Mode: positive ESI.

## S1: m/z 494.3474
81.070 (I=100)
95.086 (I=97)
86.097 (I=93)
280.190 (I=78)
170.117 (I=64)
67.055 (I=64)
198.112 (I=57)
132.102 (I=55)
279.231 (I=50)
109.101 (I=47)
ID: Ranked ion formulas (unconfirmed): C28H48NO6+ 0.75. Assuming C28H48NO6+: fragments: 280.190 C16H26NO3+, 198.112 C10H16NO3+, 170.117 C9H16NO2+, 132.102 C6H14NO2+, 109.101 C8H13+, 95.086 C7H11+, 86.097 C5H12N+, 81.070 C6H9+, 67.055 C5H7+. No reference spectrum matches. RT = 6.9 min

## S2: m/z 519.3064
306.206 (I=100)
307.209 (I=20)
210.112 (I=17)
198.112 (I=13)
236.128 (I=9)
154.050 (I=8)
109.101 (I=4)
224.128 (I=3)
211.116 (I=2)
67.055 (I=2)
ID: Best ion formula, uncertain: C28H43N2O7+. This ion alone may not settle the call. RT = 6.9 min

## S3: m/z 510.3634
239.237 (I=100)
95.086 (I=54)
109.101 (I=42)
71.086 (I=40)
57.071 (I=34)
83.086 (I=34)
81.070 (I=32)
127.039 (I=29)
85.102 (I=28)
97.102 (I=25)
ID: [M+NH4]+ of C25H48O9; a weak lead is CCCCCCCCCCCCCCCC(=O)OCC1OC(OCC(O)CO)C(O)C(O)C1O or something close to it. RT = 6.9 min.
Peaks:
  239.237: C16H31O+
  127.039: C6H7O3+
  109.101: C8H13+
  97.102: C7H13+
  95.086: C7H11+
  85.102: C6H13+
  83.086: C6H11+
  81.070: C6H9+
  71.086: C5H11+
  57.071: C4H9+
Chance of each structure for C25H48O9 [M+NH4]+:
  0.23 CCCCCCCCCCCCCCCC(=O)OCC1OC(OCC(O)CO)C(O)C(O)C1O
  0.77 not listed

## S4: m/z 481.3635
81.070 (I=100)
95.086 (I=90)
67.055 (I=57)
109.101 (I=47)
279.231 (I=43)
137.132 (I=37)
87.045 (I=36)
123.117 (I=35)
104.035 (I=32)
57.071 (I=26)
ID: By mass alone: 137.132 C10H17+, 123.117 C9H15+, 109.101 C8H13+, 104.035 C3H6NO3+, 95.086 C7H11+, 87.045 C4H7O2+, 81.070 C6H9+. Formula: undetermined. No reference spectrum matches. RT = 7.0 min

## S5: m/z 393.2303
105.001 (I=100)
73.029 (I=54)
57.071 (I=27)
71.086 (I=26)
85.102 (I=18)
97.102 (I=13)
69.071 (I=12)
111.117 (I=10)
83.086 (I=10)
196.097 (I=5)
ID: By mass alone: 111.117 C8H15+, 97.102 C7H13+, 85.102 C6H13+, 83.086 C6H11+. Formula: undetermined. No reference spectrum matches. RT = 7.0 min

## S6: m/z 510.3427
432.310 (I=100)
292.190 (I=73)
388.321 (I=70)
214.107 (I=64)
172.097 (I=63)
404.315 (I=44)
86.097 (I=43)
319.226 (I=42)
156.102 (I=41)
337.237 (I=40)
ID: By mass alone: 86.097 C5H12N+. Commonly read as 86.097 (leucine or isoleucine immonium), though other structures fit. Formula: undetermined. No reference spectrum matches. RT = 7.0 min

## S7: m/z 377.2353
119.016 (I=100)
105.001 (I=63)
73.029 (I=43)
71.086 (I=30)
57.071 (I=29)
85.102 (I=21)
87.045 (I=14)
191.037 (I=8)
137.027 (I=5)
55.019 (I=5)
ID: Likely formula C19H36O5S ([M+H]+, ion C19H37O5S+). Class: Carboxylic acids and derivatives. RT = 7.1 min.
Peaks:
  191.037: C7H11O4S+
  137.027: C4H9O3S+
  119.016: C4H7O2S+
  105.001: C3H5O2S+
  87.045: C4H7O2+
  85.102: C6H13+
  73.029: C3H5O2+
  71.086: C5H11+
  57.071: C4H9+
  55.019: C3H3O+

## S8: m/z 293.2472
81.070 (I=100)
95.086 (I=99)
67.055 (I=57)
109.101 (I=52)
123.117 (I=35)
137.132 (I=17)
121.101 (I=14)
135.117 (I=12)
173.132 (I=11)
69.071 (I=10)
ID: A weak lead: FA 18:3 methyl ester, C19H32O2, [M+H]+. RT = 7.1 min.
Peaks:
  137.132: C10H17+
  135.117: C10H15+
  123.117: C9H15+
  121.101: C9H13+
  109.101: C8H13+
  95.086: C7H11+
  81.070: C6H9+
  69.071: C5H9+
  67.055: C5H7+

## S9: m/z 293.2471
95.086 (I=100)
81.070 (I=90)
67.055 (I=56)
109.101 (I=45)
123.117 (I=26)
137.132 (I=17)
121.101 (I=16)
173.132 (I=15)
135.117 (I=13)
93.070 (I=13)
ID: A weak lead: FA 18:3 methyl ester, C19H32O2, [M+H]+. RT = 7.1 min.
Peaks:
  137.132: C10H17+
  135.117: C10H15+
  123.117: C9H15+
  121.101: C9H13+
  109.101: C8H13+
  95.086: C7H11+
  93.070: C7H9+
  81.070: C6H9+
  67.055: C5H7+

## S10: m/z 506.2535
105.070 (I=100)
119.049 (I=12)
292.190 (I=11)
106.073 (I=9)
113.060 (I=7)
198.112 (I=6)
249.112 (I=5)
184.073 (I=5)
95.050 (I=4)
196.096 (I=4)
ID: Likely formula C30H32O6 ([M+NH4]+, ion C30H36NO6+). RT = 7.2 min.
Peaks:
  198.112: C10H16NO3+
  119.049: C8H7O+
  113.060: C6H9O2+
  105.070: C8H9+
Chance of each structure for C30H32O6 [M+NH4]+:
  0.18 Cc1ccc(C2OCC(C3OC(c4ccc(C)cc4)OC4COC(c5ccc(C)cc5)OC43)O2)cc1
  0.82 not listed

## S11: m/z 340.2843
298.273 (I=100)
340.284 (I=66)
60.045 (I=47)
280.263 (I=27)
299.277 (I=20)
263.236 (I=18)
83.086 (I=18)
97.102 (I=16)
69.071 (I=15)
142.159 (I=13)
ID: Likely formula C20H37NO3 ([M+H]+, ion C20H38NO3+). Class: Fatty Acyls. RT = 7.2 min.
Peaks:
  340.284: C20H38NO3+ precursor
  280.263: C18H34NO+
  142.159: C9H20N+
  97.102: C7H13+
  83.086: C6H11+
  69.071: C5H9+
  60.045: C2H6NO+

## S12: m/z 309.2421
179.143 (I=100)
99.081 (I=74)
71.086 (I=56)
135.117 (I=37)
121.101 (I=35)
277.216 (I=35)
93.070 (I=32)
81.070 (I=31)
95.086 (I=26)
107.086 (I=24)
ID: A weak lead: FA 18:3;O methyl ester, C19H32O3, [M+H]+. RT = 7.3 min.
Peaks:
  277.216: C18H29O2+
  179.143: C12H19O+
  135.117: C10H15+
  121.101: C9H13+
  107.086: C8H11+
  99.081: C6H11O+
  95.086: C7H11+
  93.070: C7H9+
  81.070: C6H9+
  71.086: C5H11+

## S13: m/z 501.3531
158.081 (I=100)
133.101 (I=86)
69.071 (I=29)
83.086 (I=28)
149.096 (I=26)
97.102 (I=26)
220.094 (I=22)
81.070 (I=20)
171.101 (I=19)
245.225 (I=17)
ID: By mass alone: 133.101 C10H13+, 97.102 C7H13+, 83.086 C6H11+, 81.070 C6H9+. Formula: undetermined. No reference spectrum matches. RT = 7.3 min

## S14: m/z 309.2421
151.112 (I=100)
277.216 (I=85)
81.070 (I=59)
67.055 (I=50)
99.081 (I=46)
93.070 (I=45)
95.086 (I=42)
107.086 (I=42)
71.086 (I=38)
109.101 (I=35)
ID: A weak lead: FA 18:3;O methyl ester, C19H32O3, [M+H]+. RT = 7.3 min.
Peaks:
  151.112: C10H15O+
  109.101: C8H13+
  107.086: C8H11+
  99.081: C6H11O+
  95.086: C7H11+
  93.070: C7H9+
  81.070: C6H9+
  71.086: C5H11+
  67.055: C5H7+

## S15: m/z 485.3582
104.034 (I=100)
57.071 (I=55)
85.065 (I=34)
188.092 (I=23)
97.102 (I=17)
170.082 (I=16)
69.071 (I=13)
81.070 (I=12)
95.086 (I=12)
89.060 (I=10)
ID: By mass alone: 170.082 C8H12NO3+, 104.034 C3H6NO3+, 97.102 C7H13+, 95.086 C7H11+, 89.060 C4H9O2+, 85.065 C5H9O+, 81.070 C6H9+. Formula: undetermined. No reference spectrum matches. RT = 7.3 min

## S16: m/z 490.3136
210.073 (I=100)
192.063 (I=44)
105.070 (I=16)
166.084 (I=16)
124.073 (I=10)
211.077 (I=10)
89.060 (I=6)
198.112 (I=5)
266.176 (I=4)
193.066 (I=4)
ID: Best ion formula, uncertain: C26H45NNaO6+. RT = 7.3 min.
Peaks:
  266.176: C15H24NO3+
  210.073: C8H13NNaO4+
  192.063: C8H11NNaO3+
  166.084: C7H13NNaO2+
  124.073: C5H11NNaO+
  105.070: C8H9+

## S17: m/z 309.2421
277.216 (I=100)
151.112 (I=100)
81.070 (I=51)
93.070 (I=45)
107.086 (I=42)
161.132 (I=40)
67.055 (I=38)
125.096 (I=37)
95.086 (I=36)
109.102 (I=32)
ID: Composition C19H33O3+; not identified further. Class: Fatty Acyls. RT = 7.4 min.
Peaks:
  161.132: C12H17+
  151.112: C10H15O+
  125.096: C8H13O+
  109.102: C8H13+
  107.086: C8H11+
  95.086: C7H11+
  93.070: C7H9+
  81.070: C6H9+
  67.055: C5H7+

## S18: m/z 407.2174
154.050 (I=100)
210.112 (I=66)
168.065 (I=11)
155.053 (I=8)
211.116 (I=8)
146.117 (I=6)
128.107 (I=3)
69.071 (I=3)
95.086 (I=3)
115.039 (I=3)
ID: By mass alone: 168.065 C8H10NO3+, 154.050 C7H8NO3+. Formula: undetermined. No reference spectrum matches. RT = 7.4 min

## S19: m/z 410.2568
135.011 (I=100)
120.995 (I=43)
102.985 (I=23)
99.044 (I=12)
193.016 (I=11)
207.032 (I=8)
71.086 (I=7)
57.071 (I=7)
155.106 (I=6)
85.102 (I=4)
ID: Best ion formula, uncertain: C19H40NO6S+. RT = 7.5 min.
Peaks:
  193.016: C6H9O5S+
  155.106: C9H15O2+
  135.011: C4H7O3S+
  120.995: C3H5O3S+
  102.985: C3H3O2S+
  99.044: C5H7O2+
  85.102: C6H13+
  71.086: C5H11+
  57.071: C4H9+
Chance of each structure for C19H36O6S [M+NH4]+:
  0.15 CCCCCCCCCCCCOC(=O)CCS(=O)(=O)CCC(=O)OC (in silico)
  0.85 not listed

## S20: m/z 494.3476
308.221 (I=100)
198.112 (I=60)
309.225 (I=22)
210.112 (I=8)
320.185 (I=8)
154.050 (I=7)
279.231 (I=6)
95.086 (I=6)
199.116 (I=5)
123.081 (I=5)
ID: By mass alone: 123.081 C8H11O+, 95.086 C7H11+. Formula: undetermined. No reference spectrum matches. RT = 7.5 min

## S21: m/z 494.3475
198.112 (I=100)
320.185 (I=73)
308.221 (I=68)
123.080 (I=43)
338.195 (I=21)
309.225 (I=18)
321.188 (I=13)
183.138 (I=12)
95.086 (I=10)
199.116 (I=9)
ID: By mass alone: 123.080 C8H11O+, 95.086 C7H11+. Formula: undetermined. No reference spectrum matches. RT = 7.6 min

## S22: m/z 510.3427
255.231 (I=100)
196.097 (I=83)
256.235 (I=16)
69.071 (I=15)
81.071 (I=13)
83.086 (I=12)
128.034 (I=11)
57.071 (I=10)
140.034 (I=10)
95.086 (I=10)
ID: Best ion formula, uncertain: C28H48NO7+. This spectrum alone may not be enough to confirm it. RT = 7.6 min.
Peaks:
  255.231: C16H31O2+
  196.097: C10H14NO3+
  95.086: C7H11+
  83.086: C6H11+
  81.071: C6H9+
  69.071: C5H9+
  57.071: C4H9+

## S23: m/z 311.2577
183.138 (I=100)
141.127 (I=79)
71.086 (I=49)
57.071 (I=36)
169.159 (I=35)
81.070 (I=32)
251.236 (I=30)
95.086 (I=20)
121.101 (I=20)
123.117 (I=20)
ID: Likely formula C19H34O3 ([M+H]+, ion C19H35O3+). RT = 7.6 min.
Peaks:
  251.236: C17H31O+
  183.138: C11H19O2+
  169.159: C11H21O+
  141.127: C9H17O+
  123.117: C9H15+
  121.101: C9H13+
  95.086: C7H11+
  81.070: C6H9+
  71.086: C5H11+
  57.071: C4H9+

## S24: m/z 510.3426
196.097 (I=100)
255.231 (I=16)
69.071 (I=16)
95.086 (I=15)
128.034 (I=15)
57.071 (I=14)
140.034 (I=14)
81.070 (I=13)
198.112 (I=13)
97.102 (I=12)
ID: By mass alone: 140.034 C6H6NO3+, 128.034 C5H6NO3+, 97.102 C7H13+, 95.086 C7H11+, 81.070 C6H9+. Formula: undetermined. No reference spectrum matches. RT = 7.6 min

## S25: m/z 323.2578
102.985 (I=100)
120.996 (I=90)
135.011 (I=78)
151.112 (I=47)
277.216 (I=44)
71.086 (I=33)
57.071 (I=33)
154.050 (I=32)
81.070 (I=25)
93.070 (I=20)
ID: Likely formula C20H34O3 ([M+H]+, ion C20H35O3+). RT = 7.7 min.
Peaks:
  277.216: C18H29O2+
  151.112: C10H15O+
  93.070: C7H9+
  81.070: C6H9+
  71.086: C5H11+
  57.071: C4H9+

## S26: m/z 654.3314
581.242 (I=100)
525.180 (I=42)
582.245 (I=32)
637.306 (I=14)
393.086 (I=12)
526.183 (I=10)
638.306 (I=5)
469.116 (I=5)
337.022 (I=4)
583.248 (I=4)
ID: Best ion formula, uncertain: C33H54NO8P2+. This spectrum alone may not be enough to confirm it. RT = 7.7 min.
Peaks:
  637.306: C33H51O8P2+
  581.242: C29H43O8P2+
  525.180: C25H35O8P2+
Chance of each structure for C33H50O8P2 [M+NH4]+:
  0.34 CC(C)(C)c1ccc(OP2(=O)OCC3(CO2)COP(=O)(Oc2ccc(C(C)(C)C)cc2C(C)(C)C)OC3)c(C(C)(C)C)c1
  0.66 not listed

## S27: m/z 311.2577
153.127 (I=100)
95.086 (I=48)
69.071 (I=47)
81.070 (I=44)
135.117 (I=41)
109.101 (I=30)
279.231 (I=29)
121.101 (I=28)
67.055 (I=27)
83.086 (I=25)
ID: Likely the lipid FA 18:2;O methyl ester (C19H34O3, [M+H]+). RT = 7.7 min.
Peaks:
  153.127: C10H17O+
  135.117: C10H15+
  121.101: C9H13+
  109.101: C8H13+
  95.086: C7H11+
  83.086: C6H11+
  81.070: C6H9+
  69.071: C5H9+
  67.055: C5H7+

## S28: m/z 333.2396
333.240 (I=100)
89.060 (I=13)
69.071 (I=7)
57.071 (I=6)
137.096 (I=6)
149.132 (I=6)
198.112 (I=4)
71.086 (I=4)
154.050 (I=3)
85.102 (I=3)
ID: A weak lead: FA 18:2;O methyl ester, C19H34O3, [M+Na]+. This ion alone may not settle the call. RT = 7.7 min.
Peaks:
  333.240: C19H34NaO3+ precursor
  149.132: C11H17+
  137.096: C9H13O+
  85.102: C6H13+
  71.086: C5H11+
  69.071: C5H9+
  57.071: C4H9+

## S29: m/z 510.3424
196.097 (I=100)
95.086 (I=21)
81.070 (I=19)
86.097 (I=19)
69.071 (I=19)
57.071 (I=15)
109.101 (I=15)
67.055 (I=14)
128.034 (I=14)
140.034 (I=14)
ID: Best ion formula, uncertain: C28H48NO7+. This spectrum alone may not be enough to confirm it. RT = 7.7 min.
Peaks:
  196.097: C10H14NO3+
  109.101: C8H13+
  95.086: C7H11+
  81.070: C6H9+
  69.071: C5H9+
  67.055: C5H7+
  57.071: C4H9+

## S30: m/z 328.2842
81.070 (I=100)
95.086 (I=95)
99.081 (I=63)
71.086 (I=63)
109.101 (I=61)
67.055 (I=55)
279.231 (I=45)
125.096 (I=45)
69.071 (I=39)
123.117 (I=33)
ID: Likely formula C19H34O3 ([M+NH4]+, ion C19H38NO3+). RT = 7.7 min.
Peaks:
  125.096: C8H13O+
  123.117: C9H15+
  109.101: C8H13+
  99.081: C6H11O+
  95.086: C7H11+
  81.070: C6H9+
  71.086: C5H11+
  69.071: C5H9+
  67.055: C5H7+

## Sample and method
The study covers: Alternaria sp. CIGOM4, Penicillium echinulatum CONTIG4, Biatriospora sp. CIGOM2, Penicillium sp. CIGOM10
Mass spectrometer: Q Exactive Plus
Study design: Fungal strains from deep-sea sediments of the Gulf of Mexico were grown on rice medium under different temperature and light conditions (OSMAC) to explore chemical diversity and antimicrobial potential. Extracts were profiled by LC-MS/MS and molecular networking.
Sample metadata: extract: methanol-chloroform 1:1, defatted with hexane; material: fungal solid rice culture extract
Dataset: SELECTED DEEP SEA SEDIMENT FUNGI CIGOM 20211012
